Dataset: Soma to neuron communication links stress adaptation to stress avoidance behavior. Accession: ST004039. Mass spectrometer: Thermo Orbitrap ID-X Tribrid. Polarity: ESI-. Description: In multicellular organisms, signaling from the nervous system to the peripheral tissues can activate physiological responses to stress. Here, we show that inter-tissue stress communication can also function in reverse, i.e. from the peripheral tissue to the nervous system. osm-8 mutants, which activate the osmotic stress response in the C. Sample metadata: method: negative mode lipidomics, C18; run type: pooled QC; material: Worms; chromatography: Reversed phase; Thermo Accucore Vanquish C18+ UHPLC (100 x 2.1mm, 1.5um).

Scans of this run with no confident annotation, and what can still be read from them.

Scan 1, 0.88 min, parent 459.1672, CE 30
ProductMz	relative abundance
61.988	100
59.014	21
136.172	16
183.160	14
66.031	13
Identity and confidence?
Tentative formulas, best first: C25H23N4O5-, score 0.08. The spectrum may be mixed.

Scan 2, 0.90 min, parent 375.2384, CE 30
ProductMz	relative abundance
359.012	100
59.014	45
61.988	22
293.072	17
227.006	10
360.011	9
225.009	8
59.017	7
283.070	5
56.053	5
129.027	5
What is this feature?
Ion formula probably C19H35O7-. Another ion of the same compound would help confirm this. Some main peaks are unassigned, so the spectrum may be mixed. The spectrum may be mixed.

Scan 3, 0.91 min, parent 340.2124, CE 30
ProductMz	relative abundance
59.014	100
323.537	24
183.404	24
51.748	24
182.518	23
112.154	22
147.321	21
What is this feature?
Ion formula probably C18H30NO5-. This scan alone may not settle the call.
